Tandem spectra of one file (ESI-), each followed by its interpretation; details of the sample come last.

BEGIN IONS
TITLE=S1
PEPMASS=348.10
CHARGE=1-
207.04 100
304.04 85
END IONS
[M-H]- of C16H19N3O4S; a weak lead is Ampicillin, CC1(C)SC2C(NC(=O)C(N)c3ccccc3)C(=O)N2C1C(=O)O or something close to it. This scan alone may not settle the call. tR 2585 s. Energy setting: 35.
Candidates for C16H19N3O4S [M-H]-, with the chance of each: Ampicillin, CC1(C)SC2C(NC(=O)C(N)c3ccccc3)C(=O)N2C1C(=O)O 56% | CC1(C)SC2CN(NC(=O)Cc3ccccc3)C(=O)N2C1C(=O)O 6% | Penicillin T, CC1(C)SC2C(NC(=O)Cc3ccc(N)cc3)C(=O)N2C1C(=O)O 6% | cephradine, CC1=C(C(=O)O)N2C(=O)C(NC(=O)C(N)C3=CCC=CC3)C2SC1 4% | none of these 28%

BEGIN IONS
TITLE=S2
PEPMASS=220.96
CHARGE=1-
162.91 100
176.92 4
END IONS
Ion formula C8H5Cl2O3-; adduct and structure open. What was isolated is the M+2 isotope of that ion. tR 2586 s. Energy setting: 35.

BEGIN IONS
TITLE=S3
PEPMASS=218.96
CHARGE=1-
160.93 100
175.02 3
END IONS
Best ion formula, uncertain: C8H5Cl2O3-. tR 2587 s. Energy setting: 35.

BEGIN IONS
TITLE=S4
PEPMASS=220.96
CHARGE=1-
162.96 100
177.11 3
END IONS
Ion formula C8H5Cl2O3-; adduct and structure open. What was isolated is the M+2 isotope of that ion. tR 2587 s. Energy setting: 35.

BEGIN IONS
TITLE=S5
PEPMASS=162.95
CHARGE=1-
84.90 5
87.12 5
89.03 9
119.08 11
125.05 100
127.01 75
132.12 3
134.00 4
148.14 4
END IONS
Best ion formula, uncertain: C6H3Cl2O-. What was isolated is the M+2 isotope of that ion. tR 2588 s. Energy setting: 35.

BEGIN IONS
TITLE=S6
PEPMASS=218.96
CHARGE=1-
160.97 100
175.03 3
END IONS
Best ion formula, uncertain: C8H5Cl2O3-. tR 2588 s. Energy setting: 35.

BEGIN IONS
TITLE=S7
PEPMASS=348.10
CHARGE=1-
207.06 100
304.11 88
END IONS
[M-H]- of C16H19N3O4S; a weak lead is Ampicillin, CC1(C)SC2C(NC(=O)C(N)c3ccccc3)C(=O)N2C1C(=O)O or something close to it. This scan alone may not settle the call. tR 2589 s. Energy setting: 35.
Candidates for C16H19N3O4S [M-H]-, with the chance of each: Ampicillin, CC1(C)SC2C(NC(=O)C(N)c3ccccc3)C(=O)N2C1C(=O)O 56% | CC1(C)SC2CN(NC(=O)Cc3ccccc3)C(=O)N2C1C(=O)O 6% | Penicillin T, CC1(C)SC2C(NC(=O)Cc3ccc(N)cc3)C(=O)N2C1C(=O)O 6% | cephradine, CC1=C(C(=O)O)N2C(=O)C(NC(=O)C(N)C3=CCC=CC3)C2SC1 4% | none of these 28%

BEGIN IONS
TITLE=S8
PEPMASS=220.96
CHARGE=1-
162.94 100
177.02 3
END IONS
Ion formula C8H5Cl2O3-; adduct and structure open. What was isolated is the M+2 isotope of that ion. tR 2589 s. Energy setting: 35.

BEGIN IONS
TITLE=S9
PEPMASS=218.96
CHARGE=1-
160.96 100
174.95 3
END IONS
Ion formula C8H5Cl2O3-; adduct and structure open. This scan alone may not settle the call. tR 2590 s. Energy setting: 35.

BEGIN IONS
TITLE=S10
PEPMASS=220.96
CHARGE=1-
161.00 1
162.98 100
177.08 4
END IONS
Best ion formula, uncertain: C8H5Cl2O3-. What was isolated is the M+2 isotope of that ion. tR 2591 s. Energy setting: 35.

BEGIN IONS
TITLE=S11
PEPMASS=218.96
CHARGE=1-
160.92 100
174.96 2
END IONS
Best ion formula, uncertain: C8H5Cl2O3-. This scan alone may not settle the call. tR 2592 s. Energy setting: 35.

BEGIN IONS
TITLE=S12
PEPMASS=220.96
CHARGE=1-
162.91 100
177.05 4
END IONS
Ion formula C8H5Cl2O3-; adduct and structure open. What was isolated is the M+2 isotope of that ion. tR 2592 s. Energy setting: 35.

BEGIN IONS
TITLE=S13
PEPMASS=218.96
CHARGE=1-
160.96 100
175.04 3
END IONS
[M-H]- of C8H6Cl2O3; a weak lead is 2,4-Dichlorophenoxyacetic acid, O=C(O)COc1ccc(Cl)cc1Cl or something close to it. tR 2594 s. Energy setting: 35.
Candidates for C8H6Cl2O3 [M-H]-, with the chance of each: 2,4-Dichlorophenoxyacetic acid, O=C(O)COc1ccc(Cl)cc1Cl 28% | none of these 72%

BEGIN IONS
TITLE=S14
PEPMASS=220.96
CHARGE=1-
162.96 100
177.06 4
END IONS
Ion formula C8H5Cl2O3-; adduct and structure open. What was isolated is the M+2 isotope of that ion. tR 2594 s. Energy setting: 35.

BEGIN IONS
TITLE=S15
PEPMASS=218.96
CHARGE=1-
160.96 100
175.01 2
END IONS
[M-H]- of C8H6Cl2O3; a weak lead is 2,4-Dichlorophenoxyacetic acid, O=C(O)COc1ccc(Cl)cc1Cl or something close to it. Likely class: Benzene and substituted derivatives. tR 2595 s. Energy setting: 35.
Candidates for C8H6Cl2O3 [M-H]-, with the chance of each: 2,4-Dichlorophenoxyacetic acid, O=C(O)COc1ccc(Cl)cc1Cl 35% | none of these 65%

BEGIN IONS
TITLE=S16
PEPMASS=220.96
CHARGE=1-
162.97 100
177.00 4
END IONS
Best ion formula, uncertain: C8H5Cl2O3-. What was isolated is the M+2 isotope of that ion. tR 2596 s. Energy setting: 35.

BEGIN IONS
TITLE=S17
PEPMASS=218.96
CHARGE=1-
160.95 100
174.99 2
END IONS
[M-H]- of C8H6Cl2O3, probably 2,4-Dichlorophenoxyacetic acid, O=C(O)COc1ccc(Cl)cc1Cl. tR 2597 s. Energy setting: 35.

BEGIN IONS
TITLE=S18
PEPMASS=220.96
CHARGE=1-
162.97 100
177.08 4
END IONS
Best ion formula, uncertain: C8H5Cl2O3-. What was isolated is the M+2 isotope of that ion. tR 2598 s. Energy setting: 35.

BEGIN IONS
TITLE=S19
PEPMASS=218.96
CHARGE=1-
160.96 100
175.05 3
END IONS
Ion formula C8H5Cl2O3-; adduct and structure open. tR 2599 s. Energy setting: 35.

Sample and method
Listed for the study as a whole: Jatropha curcas, blank sample
Acquired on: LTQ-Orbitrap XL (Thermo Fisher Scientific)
Sample: tissue: fruit; dev stage: stage 4; isolate: KDRI2022_SE15_JC0004; organism: Jatropha curcas
Data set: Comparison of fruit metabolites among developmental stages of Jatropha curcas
